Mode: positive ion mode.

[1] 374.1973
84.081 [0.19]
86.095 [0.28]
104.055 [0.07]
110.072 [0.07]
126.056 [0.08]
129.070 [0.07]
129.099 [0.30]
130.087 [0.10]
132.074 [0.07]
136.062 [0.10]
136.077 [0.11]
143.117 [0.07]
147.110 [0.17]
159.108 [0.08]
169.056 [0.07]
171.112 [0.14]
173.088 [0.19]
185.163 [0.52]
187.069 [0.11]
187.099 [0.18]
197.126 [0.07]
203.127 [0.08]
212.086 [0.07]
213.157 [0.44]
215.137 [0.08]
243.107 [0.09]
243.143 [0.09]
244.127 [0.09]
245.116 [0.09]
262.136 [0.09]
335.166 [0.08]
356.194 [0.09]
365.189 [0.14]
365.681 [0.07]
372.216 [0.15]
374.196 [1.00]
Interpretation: Small ions: 86.095 C5H12N+, 84.081 C5H10N+. Possible markers: 86.095 (leucine or isoleucine immonium), 84.081 (lysine or pipecolate immonium). No confident formula. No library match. Retention time: 1.7 min.

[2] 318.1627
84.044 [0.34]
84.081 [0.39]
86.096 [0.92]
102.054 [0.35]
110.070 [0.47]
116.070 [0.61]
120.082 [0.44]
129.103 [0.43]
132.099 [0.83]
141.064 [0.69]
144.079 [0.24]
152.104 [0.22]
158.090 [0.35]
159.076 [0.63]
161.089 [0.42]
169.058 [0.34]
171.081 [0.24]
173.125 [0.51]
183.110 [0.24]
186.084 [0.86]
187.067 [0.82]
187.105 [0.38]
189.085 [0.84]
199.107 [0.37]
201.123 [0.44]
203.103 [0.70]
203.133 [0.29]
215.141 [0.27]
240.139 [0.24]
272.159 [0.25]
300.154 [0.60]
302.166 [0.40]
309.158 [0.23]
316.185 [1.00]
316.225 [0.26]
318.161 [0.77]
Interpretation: Ion C13H24N3O6+, likely [M+H]+ of C13H23N3O6; structure open. Estimated probability 0.95. Retention time: 1.8 min.
Assigned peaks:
84.044: C4H6NO+
84.081: C5H10N+
86.096: C5H12N+
102.054: C4H8NO2+
110.070: C5H8N3+
116.070: C5H10NO2+
132.099: C6H14NO2+
141.064: C6H9N2O2+
144.079: C10H10N+
152.104: C9H14NO+
158.090: C6H12N3O2+
159.076: C6H11N2O3+
161.089: C6H13N2O3+
169.058: C7H9N2O3+
173.125: C8H17N2O2+
183.110: C9H15N2O2+
186.084: C7H12N3O3+
187.105: C8H15N2O3+
189.085: C7H13N2O4+
199.107: C9H15N2O3+
201.123: C9H17N2O3+
272.159: C12H22N3O4+ (CH2O2 lost)
300.154: C13H22N3O5+ (H2O lost)
318.161: precursor

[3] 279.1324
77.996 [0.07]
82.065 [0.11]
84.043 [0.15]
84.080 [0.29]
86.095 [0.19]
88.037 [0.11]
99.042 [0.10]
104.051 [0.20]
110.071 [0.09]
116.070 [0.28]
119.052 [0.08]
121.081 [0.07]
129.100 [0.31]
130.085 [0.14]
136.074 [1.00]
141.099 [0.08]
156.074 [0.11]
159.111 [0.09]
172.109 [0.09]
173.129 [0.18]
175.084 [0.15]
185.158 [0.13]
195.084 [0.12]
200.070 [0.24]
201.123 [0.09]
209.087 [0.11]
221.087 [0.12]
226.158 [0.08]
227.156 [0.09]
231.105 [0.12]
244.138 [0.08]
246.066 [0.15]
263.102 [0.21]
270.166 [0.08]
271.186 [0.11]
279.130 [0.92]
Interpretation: Tentatively tyrosyl-proline, NC(Cc1ccc(O)cc1)C(=O)N1CCCC1C(=O)O or a related isomer (C14H18N2O4, [M+H]+). A better scan would help confirm this. Estimated probability 0.54. Retention time: 1.8 min.
Candidates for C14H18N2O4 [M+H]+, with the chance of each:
tyrosyl-proline, NC(Cc1ccc(O)cc1)C(=O)N1CCCC1C(=O)O: 14%
none of these: 86%
Assigned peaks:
77.996: C4NO+
82.065: C5H8N+
84.043: C4H6NO+
84.080: C5H10N+
86.095: C5H12N+
88.037: C3H6NO2+
99.042: C5H7O2+
116.070: C5H10NO2+
129.100: C6H13N2O+
130.085: C6H12NO2+
136.074: C8H10NO+
159.111: C7H15N2O2+
172.109: C12H14N+
175.084: C10H11N2O+
200.070: C12H10NO2+ (C2H9NO2 lost)
263.102: C13H15N2O4+ (CH4 lost)
279.130: precursor

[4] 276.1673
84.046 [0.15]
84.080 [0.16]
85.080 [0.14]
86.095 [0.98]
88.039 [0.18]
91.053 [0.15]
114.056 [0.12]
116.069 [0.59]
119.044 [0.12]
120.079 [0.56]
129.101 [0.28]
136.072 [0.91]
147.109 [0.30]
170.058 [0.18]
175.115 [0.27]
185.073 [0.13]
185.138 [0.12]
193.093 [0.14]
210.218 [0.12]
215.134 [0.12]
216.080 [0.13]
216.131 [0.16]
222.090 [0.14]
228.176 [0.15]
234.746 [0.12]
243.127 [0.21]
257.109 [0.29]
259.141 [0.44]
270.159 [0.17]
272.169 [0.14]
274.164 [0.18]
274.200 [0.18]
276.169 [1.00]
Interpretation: Best ion formula, uncertain: C15H22N3O2+. A better scan would help confirm this. Retention time: 1.8 min.

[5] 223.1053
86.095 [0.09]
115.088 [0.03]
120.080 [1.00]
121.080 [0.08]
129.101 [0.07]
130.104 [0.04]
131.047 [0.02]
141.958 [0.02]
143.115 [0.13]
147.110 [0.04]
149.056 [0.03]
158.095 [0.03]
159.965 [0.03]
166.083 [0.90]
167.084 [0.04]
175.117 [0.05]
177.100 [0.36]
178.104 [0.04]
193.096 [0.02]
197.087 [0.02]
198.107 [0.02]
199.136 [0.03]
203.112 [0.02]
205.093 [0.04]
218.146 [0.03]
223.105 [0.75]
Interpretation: Likely Glycyl-phenylalanine, NCC(=O)NC(Cc1ccccc1)C(=O)O or a close isomer (C11H14N2O3, [M+H]+). Estimated probability 0.90. Retention time: 1.8 min.
Candidates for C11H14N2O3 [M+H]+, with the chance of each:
Glycyl-phenylalanine, NCC(=O)NC(Cc1ccccc1)C(=O)O: 90%
none of these: 10%
Assigned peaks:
86.095: C5H12N+
120.080: C8H10N+
166.083: C9H12NO2+ (C2H3NO lost)
177.100: C10H13N2O+ (CH2O2 lost)
205.093: C11H13N2O2+ (H2O lost)
223.105: precursor

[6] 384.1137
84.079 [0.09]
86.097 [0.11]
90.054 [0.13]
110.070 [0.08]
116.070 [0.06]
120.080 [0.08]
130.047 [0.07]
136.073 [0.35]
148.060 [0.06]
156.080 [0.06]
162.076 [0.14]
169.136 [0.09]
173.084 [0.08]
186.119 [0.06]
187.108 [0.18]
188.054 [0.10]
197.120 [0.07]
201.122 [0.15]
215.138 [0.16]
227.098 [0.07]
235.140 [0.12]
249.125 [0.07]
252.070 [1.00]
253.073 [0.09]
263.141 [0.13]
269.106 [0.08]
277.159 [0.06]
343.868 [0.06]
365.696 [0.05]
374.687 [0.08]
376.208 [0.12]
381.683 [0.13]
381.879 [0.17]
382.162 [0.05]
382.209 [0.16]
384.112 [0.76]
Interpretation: [M+H]+ of C14H17N5O8; best candidate, uncertain: S-N6-succinyladenosine, O=C(O)CC(Nc1ncnc2c1ncn2C1OC(CO)C(O)C1O)C(=O)O. Estimated probability 0.60. Retention time: 1.8 min.
Candidates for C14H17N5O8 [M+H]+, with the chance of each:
S-N6-succinyladenosine, O=C(O)CC(Nc1ncnc2c1ncn2C1OC(CO)C(O)C1O)C(=O)O: 60%
none of these: 40%
Assigned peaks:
84.079: C5H10N+
90.054: C3H8NO2+
110.070: C5H8N3+
116.070: C5H10NO2+
120.080: C8H10N+
156.080: C11H10N+
252.070: C9H10N5O4+
384.112: precursor

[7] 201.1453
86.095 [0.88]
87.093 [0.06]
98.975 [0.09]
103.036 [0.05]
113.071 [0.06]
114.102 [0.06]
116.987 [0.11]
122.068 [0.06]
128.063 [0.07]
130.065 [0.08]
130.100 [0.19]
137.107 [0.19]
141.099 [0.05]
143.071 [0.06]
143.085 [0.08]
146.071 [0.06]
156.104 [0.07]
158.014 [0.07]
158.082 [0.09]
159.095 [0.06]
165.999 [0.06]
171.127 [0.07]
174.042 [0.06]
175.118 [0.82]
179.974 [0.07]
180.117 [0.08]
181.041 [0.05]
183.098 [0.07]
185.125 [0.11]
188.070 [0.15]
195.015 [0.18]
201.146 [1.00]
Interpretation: No confident formula. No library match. Retention time: 1.8 min.

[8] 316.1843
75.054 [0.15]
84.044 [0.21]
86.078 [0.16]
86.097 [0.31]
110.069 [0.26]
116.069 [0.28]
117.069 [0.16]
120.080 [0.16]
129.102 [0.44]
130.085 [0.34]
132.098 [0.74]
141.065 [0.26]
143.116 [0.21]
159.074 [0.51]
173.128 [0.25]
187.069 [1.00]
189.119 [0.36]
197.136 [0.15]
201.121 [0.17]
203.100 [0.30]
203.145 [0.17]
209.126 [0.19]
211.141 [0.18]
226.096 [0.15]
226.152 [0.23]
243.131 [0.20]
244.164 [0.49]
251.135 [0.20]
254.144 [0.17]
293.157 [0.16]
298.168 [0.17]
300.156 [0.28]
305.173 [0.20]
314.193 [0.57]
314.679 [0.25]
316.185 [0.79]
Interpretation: Best ion formula, uncertain: C14H26N3O5+. A better scan would help confirm this. Estimated probability 0.65. Retention time: 1.8 min.
Assigned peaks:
75.054: C2H7N2O+
84.044: C4H6NO+
86.097: C5H12N+
110.069: C5H8N3+
116.069: C5H10NO2+
117.069: C9H9+
120.080: C8H10N+
129.102: C6H13N2O+
130.085: C6H12NO2+
141.065: C6H9N2O2+
143.116: C7H15N2O+
159.074: C6H11N2O3+
173.128: C8H17N2O2+
187.069: C7H11N2O4+
201.121: C9H17N2O3+
203.100: C8H15N2O4+
209.126: C11H17N2O2+
211.141: C11H19N2O2+
226.152: C11H20N3O2+ (C3H6O3 lost)
243.131: C11H19N2O4+ (C3H7NO lost)
244.164: C11H22N3O3+ (C3H4O2 lost)
251.135: C13H19N2O3+ (CH7NO2 lost)
316.185: precursor

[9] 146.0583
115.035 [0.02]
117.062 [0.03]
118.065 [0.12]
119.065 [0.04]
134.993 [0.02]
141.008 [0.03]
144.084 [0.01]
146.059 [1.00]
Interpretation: Best ion formula, uncertain: C9H8NO+. May be an in-source fragment. Retention time: 1.9 min.

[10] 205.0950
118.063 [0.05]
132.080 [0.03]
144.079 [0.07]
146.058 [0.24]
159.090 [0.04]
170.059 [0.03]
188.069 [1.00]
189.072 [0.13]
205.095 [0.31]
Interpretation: Likely Tryptophan, NC(Cc1c[nH]c2ccccc12)C(=O)O (C11H12N2O2, [M+H]+). Estimated probability 0.84. Retention time: 1.9 min.
Candidates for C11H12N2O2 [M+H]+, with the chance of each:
Tryptophan, NC(Cc1c[nH]c2ccccc12)C(=O)O: 84%
none of these: 16%
Assigned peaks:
118.063: C8H8N+ (*c1c[nH]c2ccccc12)
144.079: C10H10N+ (CH3NO2 lost)
146.058: C9H8NO+ (C2H5NO lost)
159.090: C10H11N2+ tryptophan immonium
188.069: C11H10NO2+ (NH3 lost)
205.095: precursor

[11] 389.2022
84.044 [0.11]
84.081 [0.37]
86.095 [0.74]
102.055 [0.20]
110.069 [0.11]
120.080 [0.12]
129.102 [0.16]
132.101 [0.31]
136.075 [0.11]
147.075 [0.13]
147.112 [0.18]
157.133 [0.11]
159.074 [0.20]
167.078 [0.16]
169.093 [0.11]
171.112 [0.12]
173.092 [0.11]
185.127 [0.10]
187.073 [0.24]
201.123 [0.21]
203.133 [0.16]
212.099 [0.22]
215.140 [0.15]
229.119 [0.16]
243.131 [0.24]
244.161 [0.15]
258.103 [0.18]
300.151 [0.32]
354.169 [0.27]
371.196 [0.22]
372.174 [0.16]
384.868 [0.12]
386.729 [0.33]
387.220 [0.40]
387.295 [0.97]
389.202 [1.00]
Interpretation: Ion C16H29N4O7+, likely [M+H]+ of C16H28N4O7; structure open. Estimated probability 0.71. Retention time: 1.9 min.
Assigned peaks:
84.044: C4H6NO+
84.081: C5H10N+
86.095: C5H12N+
102.055: C4H8NO2+
110.069: C5H8N3+
120.080: C8H10N+
129.102: C6H13N2O+
132.101: C6H14NO2+
136.075: C8H10NO+
147.075: C5H11N2O3+
147.112: C6H15N2O2+
157.133: C8H17N2O+
159.074: C6H11N2O3+
167.078: C8H11N2O2+
171.112: C8H15N2O2+
173.092: C7H13N2O3+
185.127: C9H17N2O2+
187.073: C12H11O2+
201.123: C9H17N2O3+
212.099: C9H14N3O3+
243.131: C11H19N2O4+
244.161: C11H22N3O3+
300.151: C13H22N3O5+ (C3H7NO2 lost)
372.174: C16H26N3O7+ (NH3 lost)
389.202: precursor

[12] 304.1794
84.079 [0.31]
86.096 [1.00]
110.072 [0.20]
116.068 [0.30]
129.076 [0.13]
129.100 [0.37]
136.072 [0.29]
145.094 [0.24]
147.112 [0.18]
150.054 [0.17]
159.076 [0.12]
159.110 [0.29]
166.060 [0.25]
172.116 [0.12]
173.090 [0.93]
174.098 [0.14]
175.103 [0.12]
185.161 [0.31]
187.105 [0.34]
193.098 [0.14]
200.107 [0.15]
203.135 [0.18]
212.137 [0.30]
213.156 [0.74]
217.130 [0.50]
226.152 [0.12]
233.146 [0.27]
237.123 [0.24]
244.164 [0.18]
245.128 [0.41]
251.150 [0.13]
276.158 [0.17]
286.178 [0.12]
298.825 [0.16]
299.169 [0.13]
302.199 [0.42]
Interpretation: Small ions: 145.094 C6H13N2O2+, 86.096 C5H12N+, 84.079 C5H10N+. Possible markers: 86.096 (leucine or isoleucine immonium), 84.079 (lysine or pipecolate immonium). No confident formula. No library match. Retention time: 1.9 min.

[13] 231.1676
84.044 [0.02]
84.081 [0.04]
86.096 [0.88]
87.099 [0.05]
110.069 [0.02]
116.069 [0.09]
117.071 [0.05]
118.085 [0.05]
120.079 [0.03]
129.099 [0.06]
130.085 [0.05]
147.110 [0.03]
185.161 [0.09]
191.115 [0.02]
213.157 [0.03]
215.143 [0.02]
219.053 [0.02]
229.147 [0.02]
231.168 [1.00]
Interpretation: Ion C11H23N2O3+, likely [M+H]+ of C11H22N2O3; structure open. Class: Carboxylic acids and derivatives. Estimated probability 0.97. Retention time: 1.9 min.
Candidates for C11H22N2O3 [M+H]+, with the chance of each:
CCCCNCC(=O)NC(C(=O)O)C(C)C: 30%
Leucylvaline, CC(C)CC(N)C(=O)NC(C(=O)O)C(C)C: 12%
H-Ile-Val-OH, CCC(C)C(N)C(=O)NC(C(=O)O)C(C)C: 7%
Valylleucine, CC(C)CC(NC(=O)C(N)C(C)C)C(=O)O: 4%
none of these: 47%
Assigned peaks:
84.081: C5H10N+
86.096: C5H12N+
116.069: C5H10NO2+
118.085: C5H12NO2+
130.085: C6H12NO2+
231.168: precursor

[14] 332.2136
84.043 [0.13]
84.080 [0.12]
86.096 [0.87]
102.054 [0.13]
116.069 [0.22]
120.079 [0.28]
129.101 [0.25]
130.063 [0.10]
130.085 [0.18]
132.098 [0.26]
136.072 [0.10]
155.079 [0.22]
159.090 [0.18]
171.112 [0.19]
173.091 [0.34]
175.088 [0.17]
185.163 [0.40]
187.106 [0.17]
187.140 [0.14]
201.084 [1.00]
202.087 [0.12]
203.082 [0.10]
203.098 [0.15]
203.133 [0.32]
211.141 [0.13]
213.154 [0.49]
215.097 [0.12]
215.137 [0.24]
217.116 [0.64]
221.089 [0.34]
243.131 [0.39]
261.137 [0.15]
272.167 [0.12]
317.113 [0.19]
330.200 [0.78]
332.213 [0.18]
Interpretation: Ion C15H30N3O5+, likely [M+H]+ of C15H29N3O5; structure open. A better scan would help confirm this. Estimated probability 0.86. Retention time: 1.9 min.
Candidates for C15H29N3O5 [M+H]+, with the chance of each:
Ile-Val-Thr, CCC(C)C(N)C(=O)NC(C(=O)NC(C(=O)O)C(C)O)C(C)C: 21%
Leu-Val-Thr, CC(C)CC(N)C(=O)NC(C(=O)NC(C(=O)O)C(C)O)C(C)C: 17%
none of these: 62%
Assigned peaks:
84.043: C4H6NO+
84.080: C5H10N+
86.096: C5H12N+
102.054: C4H8NO2+
116.069: C5H10NO2+
120.079: C8H10N+
129.101: C6H13N2O+
130.063: C9H8N+
130.085: C6H12NO2+
155.079: C7H11N2O2+
159.090: C10H11N2+
171.112: C8H15N2O2+
173.091: C7H13N2O3+
185.163: C10H21N2O+
187.106: C8H15N2O3+
201.084: C8H13N2O4+
211.141: C11H19N2O2+
215.137: C10H19N2O3+
217.116: C9H17N2O4+
243.131: C11H19N2O4+ (C4H11NO lost)
332.213: precursor

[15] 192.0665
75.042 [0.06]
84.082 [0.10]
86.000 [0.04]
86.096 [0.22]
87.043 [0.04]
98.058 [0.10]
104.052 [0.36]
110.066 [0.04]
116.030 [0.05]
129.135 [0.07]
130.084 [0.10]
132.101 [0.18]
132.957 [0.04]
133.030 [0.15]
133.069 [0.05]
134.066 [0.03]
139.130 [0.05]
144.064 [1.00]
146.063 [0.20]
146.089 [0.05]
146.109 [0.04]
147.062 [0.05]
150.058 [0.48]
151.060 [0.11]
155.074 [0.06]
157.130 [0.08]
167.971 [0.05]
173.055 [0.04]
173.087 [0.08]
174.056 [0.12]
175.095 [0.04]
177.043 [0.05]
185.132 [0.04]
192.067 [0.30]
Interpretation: Likely N-acetyl-dl-methionine, CSCCC(NC(C)=O)C(=O)O (C7H13NO3S, [M+H]+). Estimated probability 0.87. Retention time: 1.9 min.
Candidates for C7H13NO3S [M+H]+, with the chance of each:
N-acetyl-dl-methionine, CSCCC(NC(C)=O)C(=O)O: 87%
none of these: 13%
Assigned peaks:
75.042: C3H7O2+
86.096: C5H12N+
87.043: C4H7O2+
98.058: C5H8NO+ (C2H6O2S lost)
104.052: C4H10NS+ (C3H4O3 lost)
130.084: C6H12NO2+ (CH2OS lost)
132.101: C6H14NO2+ (COS lost)
133.030: C5H9O2S+ (*C(CCSC)C(=O)O)
144.064: C6H10NO3+ (CH4S lost)
146.063: C6H12NOS+ (CH2O2 lost)
150.058: C5H12NO2S+ (C2H2O lost)
174.056: C7H12NO2S+ (H2O lost)
192.067: precursor

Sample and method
Source: Mus musculus
Acquired on: maXis
Preparation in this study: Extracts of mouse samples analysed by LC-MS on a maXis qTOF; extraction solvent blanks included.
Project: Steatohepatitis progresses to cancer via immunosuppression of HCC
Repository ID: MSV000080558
